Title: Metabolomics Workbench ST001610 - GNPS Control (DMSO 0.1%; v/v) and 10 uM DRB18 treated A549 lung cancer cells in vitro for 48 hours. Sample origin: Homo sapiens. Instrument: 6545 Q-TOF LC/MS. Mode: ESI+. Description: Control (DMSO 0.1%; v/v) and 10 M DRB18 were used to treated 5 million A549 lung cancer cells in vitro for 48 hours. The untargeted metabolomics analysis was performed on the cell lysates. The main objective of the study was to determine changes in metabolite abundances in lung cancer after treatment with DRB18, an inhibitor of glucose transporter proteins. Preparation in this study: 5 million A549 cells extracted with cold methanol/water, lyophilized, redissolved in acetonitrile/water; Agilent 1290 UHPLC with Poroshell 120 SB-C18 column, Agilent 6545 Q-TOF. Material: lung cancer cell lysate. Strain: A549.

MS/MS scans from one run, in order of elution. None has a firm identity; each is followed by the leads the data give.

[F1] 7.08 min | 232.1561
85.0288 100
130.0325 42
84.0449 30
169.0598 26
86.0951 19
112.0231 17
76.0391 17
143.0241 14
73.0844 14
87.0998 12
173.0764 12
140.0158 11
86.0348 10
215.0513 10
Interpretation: Tentative composition C11H22NO4+.

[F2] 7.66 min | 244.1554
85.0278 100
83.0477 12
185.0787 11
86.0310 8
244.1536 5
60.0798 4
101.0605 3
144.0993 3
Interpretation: Composition C12H22NO4+; not identified further. A better scan would help confirm this.

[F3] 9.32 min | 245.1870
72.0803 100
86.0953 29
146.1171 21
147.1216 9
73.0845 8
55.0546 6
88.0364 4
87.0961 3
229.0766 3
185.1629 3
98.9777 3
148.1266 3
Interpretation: Tentative composition C12H25N2O3+. The call may need more than this one scan.

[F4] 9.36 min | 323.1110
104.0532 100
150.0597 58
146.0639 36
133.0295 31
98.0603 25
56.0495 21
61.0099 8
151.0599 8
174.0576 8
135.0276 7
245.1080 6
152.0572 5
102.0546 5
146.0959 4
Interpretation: Likely CSCCC(NC(=O)C(CCSC)NC(C)=O)C(=O)O or a close isomer (C12H22N2O4S2, [M+H]+). Likely class: Carboxylic acids and derivatives.
Possible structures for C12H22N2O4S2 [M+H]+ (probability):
- CSCCC(NC(=O)C(CCSC)NC(C)=O)C(=O)O, p=0.76
- something else, p=0.24

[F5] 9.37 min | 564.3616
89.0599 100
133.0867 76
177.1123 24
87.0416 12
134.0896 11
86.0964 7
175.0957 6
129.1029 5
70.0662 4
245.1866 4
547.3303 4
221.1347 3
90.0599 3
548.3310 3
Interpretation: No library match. No formula scored well. Low-mass fragments fit 89.0599 C4H9O2+, 86.0964 C5H12N+. Often a marker: 89.0599 (polyethylene glycol unit); isomers are possible.

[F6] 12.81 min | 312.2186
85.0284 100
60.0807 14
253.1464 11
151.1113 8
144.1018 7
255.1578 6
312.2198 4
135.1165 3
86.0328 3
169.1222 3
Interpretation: Composition C17H30NO4+; not identified further.

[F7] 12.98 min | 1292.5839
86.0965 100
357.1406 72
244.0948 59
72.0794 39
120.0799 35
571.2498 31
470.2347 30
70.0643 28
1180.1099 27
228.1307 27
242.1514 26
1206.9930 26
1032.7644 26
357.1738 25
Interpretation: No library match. No formula scored well. Low-mass fragments fit 86.0965 C5H12N+, 70.0643 C4H8N+. Often a marker: 86.0965 (leucine or isoleucine immonium), 70.0643 (proline immonium); isomers are possible.

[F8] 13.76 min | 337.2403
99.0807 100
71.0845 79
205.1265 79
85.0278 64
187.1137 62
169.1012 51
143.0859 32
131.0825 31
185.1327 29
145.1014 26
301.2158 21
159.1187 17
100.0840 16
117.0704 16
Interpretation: Ion C20H33O4+, likely [M+H]+ of C20H32O4; structure open.
Possible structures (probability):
- 13,14-dihydro-15-keto-PGF2alpha (LMFA03010027), CCCCCC(=O)CCC1C(O)CC(O)C1CC=CCCCC(=O)O as [M+H-H2O]+, p=0.18
- CCCCCC(=O)CCC1CCC(=O)C1CC=CCCCC(=O)O as [M+H]+, p=0.08
- CCCCCC(=O)CC1C(O)CC2CC(=CCCCC(=O)O)CC21 as [M+H]+, p=0.06
- something else, p=0.68

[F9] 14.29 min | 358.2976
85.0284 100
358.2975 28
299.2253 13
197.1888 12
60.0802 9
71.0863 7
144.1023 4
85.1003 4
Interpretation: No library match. Ranked ion formulas (unconfirmed): C20H40NO4+, score 0.80. Low-mass fragments fit 85.0284 C4H5O2+, 71.0863 C5H11+, 60.0802 C3H10N+. Often a marker: 85.0284 (the acylcarnitine marker); isomers are possible.

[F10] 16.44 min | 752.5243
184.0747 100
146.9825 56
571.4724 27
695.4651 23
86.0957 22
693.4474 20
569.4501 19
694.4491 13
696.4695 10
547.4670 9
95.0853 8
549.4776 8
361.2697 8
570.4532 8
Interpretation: Composition C40H76NNaO8P+; not identified further. A better scan would help confirm this.

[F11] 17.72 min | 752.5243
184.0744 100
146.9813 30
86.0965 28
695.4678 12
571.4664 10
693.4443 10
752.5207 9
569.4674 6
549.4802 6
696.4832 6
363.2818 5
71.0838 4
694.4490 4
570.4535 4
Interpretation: Tentative composition C40H76NNaO8P+.

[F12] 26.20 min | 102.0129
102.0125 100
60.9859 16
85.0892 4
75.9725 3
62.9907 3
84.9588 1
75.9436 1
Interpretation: Reads as inorganic or metal-containing ion.
